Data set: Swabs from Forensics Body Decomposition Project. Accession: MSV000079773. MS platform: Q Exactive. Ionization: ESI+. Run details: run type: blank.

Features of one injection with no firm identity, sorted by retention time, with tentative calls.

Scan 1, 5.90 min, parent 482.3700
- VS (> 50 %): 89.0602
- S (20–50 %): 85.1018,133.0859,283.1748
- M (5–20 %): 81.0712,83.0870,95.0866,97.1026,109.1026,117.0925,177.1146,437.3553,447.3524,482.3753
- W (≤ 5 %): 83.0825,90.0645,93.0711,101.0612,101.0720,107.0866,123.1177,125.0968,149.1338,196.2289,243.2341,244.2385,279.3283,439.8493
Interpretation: Ion C24H52NO8+, likely [M+NH4]+ of C24H48O8; structure open.
Chance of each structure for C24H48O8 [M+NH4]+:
CCCCCCCCCCCC(=O)OCCOCCOCCOCCOCCOCCO: 0.35
none of these: 0.65
Assigned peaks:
85.1018 C6H13+
89.0602 C4H9O2+
95.0866 C7H11+
107.0866 C8H11+
123.1177 C9H15+
133.0859 C6H13O3+
149.1338 C11H17+
177.1146 C11H15NO+•
283.1748 C12H27O7+
482.3753 precursor

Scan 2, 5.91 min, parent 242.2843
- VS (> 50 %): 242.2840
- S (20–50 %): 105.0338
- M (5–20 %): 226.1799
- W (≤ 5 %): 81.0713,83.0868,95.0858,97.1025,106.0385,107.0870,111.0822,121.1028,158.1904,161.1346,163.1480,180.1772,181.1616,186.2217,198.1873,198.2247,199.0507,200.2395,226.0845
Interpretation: Ion formula probably C16H36N+. The call may need more than this one scan.

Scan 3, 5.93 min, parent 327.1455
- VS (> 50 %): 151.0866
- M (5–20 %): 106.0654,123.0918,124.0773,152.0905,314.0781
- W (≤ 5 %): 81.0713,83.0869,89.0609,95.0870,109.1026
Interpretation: Fragments with one fitting formula: 123.0918 C7H11N2+, 106.0654 C7H8N+.

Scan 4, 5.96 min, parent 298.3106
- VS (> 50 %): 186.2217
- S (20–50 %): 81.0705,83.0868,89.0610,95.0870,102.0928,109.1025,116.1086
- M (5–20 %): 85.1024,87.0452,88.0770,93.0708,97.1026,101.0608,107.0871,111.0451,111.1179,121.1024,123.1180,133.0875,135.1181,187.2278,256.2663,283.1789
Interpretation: Fragments with one fitting formula: 111.1179 C8H15+, 93.0708 C7H9+, 87.0452 C4H7O2+, 85.1024 C6H13+, 81.0705 C6H9+.

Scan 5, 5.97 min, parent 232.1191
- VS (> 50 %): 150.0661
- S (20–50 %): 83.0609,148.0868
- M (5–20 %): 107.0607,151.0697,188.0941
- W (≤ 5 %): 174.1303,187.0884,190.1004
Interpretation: Ion C11H14N5O+, likely [M+H]+ of C11H13N5O; structure open. A better scan would help confirm this.
Assigned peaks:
83.0609 C4H7N2+
107.0607 C6H7N2+
148.0868 C8H10N3+
150.0661 C7H8N3O+
188.0941 C9H10N5+

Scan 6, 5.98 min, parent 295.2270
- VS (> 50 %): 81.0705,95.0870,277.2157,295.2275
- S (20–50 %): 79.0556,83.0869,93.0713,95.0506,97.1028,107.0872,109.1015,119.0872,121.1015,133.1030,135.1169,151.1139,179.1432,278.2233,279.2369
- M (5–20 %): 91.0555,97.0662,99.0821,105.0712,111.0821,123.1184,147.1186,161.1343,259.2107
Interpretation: Composition C18H31O3+; not identified further. A better scan would help confirm this.

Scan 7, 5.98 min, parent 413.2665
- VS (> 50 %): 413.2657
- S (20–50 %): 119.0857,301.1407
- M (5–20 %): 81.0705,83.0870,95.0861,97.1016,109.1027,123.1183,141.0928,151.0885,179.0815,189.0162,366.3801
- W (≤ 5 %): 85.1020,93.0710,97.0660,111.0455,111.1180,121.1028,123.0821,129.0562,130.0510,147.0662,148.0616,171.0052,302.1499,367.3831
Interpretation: Ion formula probably C24H38NaO4+.
Chance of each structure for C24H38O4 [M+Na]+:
2,5-dioctoxyterephthalaldehyde, CCCCCCCCOc1cc(C=O)c(OCCCCCCCC)cc1C=O: 0.14
none of these: 0.86
Assigned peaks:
81.0705 C6H9+
85.1020 C6H13+
93.0710 C7H9+
95.0861 C7H11+
97.0660 C6H9O+
97.1016 C7H13+
111.1180 C8H15+
119.0857 C9H11+
147.0662 C6H11O4+
189.0162 C8H6NaO4+
301.1407 C16H22NaO4+
413.2657 precursor

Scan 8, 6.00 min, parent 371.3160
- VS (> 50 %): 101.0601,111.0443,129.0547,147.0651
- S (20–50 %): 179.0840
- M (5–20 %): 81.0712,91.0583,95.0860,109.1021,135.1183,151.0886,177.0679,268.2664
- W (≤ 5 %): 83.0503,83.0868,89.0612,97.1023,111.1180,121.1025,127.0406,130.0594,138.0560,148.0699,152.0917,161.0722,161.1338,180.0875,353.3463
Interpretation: Tentatively Di(2-ethylhexyl) adipate, CCCCC(CC)COC(=O)CCCCC(=O)OCC(CC)CCCC (C22H42O4, [M+H]+). Class: Fatty Acyls.
Chance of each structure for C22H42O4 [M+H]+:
Di(2-ethylhexyl) adipate, CCCCC(CC)COC(=O)CCCCC(=O)OCC(CC)CCCC: 0.67
bis(2,2,4-trimethylpentyl) hexanedioate, CC(C)CC(C)(C)COC(=O)CCCCC(=O)OCC(C)(C)CC(C)C: 0.05
Dioctyl adipate, CCCCCCCCOC(=O)CCCCC(=O)OCCCCCCCC: 0.04
none of these: 0.24
Assigned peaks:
83.0503 C5H7O+
83.0868 C6H11+
95.0860 C7H11+
97.1023 C7H13+
101.0601 C5H9O2+
109.1021 C8H13+
111.0443 C6H7O2+
111.1180 C8H15+
121.1025 C9H13+
129.0547 C6H9O3+
147.0651 C6H11O4+
161.1338 C12H17+

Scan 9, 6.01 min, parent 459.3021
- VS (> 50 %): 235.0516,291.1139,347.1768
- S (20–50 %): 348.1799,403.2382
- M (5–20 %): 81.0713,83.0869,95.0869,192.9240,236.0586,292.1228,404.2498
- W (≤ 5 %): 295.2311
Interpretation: Ion C28H44O3P+, likely [M+H]+ of C28H43O3P; structure open. Class: Benzene and substituted derivatives.
Chance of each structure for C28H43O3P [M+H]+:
bis(2,4-ditert-butylphenyl) hydrogen phosphite, CC(C)(C)c1ccc(OP(O)Oc2ccc(C(C)(C)C)cc2C(C)(C)C)c(C(C)(C)C)c1: 0.49
bis(3,5-ditert-butylphenyl) hydrogen phosphite, CC(C)(C)c1cc(OP(O)Oc2cc(C(C)(C)C)cc(C(C)(C)C)c2)cc(C(C)(C)C)c1: 0.03
bis(3,4-ditert-butylphenyl) hydrogen phosphite, CC(C)(C)c1ccc(OP(O)Oc2ccc(C(C)(C)C)c(C(C)(C)C)c2)cc1C(C)(C)C: 0.03
none of these: 0.45
Assigned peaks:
235.0516 C12H12O3P+
291.1139 C16H20O3P+
292.1228 C16H21O3P+•
347.1768 C20H28O3P+

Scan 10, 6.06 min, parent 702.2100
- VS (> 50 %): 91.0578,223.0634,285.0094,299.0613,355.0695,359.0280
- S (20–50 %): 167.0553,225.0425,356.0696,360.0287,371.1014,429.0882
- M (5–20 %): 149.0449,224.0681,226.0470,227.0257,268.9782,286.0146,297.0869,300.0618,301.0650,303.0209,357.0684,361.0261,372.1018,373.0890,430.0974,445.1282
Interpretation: Likely siloxane background ion.

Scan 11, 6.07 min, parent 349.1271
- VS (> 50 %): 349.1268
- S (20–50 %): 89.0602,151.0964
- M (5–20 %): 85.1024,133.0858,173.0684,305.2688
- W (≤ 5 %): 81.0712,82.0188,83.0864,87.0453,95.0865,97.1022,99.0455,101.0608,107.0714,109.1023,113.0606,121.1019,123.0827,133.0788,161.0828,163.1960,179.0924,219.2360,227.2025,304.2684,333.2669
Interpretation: Fragments with one fitting formula: 109.1023 C8H13+, 107.0714 C4H11O3+, 97.1022 C7H13+, 95.0865 C7H11+, 89.0602 C4H9O2+, 83.0864 C6H11+.

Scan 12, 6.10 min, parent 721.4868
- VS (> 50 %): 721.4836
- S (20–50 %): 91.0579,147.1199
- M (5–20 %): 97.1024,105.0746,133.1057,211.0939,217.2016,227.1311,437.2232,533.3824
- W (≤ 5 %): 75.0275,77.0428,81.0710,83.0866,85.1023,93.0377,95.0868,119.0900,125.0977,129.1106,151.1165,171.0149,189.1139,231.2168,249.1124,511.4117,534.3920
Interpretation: Fragments with one fitting formula: 97.1024 C7H13+, 95.0868 C7H11+, 85.1023 C6H13+, 83.0866 C6H11+, 81.0710 C6H9+.

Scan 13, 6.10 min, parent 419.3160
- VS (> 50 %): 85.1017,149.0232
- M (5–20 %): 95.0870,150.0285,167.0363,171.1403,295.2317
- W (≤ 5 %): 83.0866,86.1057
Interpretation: Tentatively Diisononyl phthalate, CC(C)CCCCCCOC(=O)c1ccccc1C(=O)OCCCCCCC(C)C or a related isomer (C26H42O4, [M+H]+). Class: Benzene and substituted derivatives.
Chance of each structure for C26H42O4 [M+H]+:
Diisononyl phthalate, CC(C)CCCCCCOC(=O)c1ccccc1C(=O)OCCCCCCC(C)C: 0.51
Bis(3,5,5-trimethylhexyl) phthalate, CC(CCOC(=O)c1ccccc1C(=O)OCCC(C)CC(C)(C)C)CC(C)(C)C: 0.06
Dinonyl phthalate, CCCCCCCCCOC(=O)c1ccccc1C(=O)OCCCCCCCCC: 0.05
none of these: 0.38
Assigned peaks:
85.1017 C6H13+
149.0232 C8H5O3+

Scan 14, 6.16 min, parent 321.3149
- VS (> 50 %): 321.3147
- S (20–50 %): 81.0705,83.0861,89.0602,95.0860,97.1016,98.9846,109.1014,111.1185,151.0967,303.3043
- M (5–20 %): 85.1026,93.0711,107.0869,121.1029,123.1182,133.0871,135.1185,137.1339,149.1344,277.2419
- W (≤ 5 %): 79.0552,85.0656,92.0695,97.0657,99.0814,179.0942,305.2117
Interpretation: Composition C22H41O+; not identified further. Another ion of the same compound would help confirm this.

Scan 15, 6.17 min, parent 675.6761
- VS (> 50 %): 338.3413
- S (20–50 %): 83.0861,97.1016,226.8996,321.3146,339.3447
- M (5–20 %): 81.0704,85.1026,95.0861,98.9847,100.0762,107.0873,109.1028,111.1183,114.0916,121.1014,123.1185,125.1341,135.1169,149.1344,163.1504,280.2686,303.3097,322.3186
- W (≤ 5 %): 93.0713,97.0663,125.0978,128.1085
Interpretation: Ion formula probably C44H87N2O2+.
Assigned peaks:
81.0704 C6H9+
83.0861 C6H11+
95.0861 C7H11+
97.1016 C7H13+
100.0762 C5H10NO+
114.0916 C6H12NO+
121.1014 C9H13+
135.1169 C10H15+
321.3146 C22H41O+
338.3413 C22H44NO+
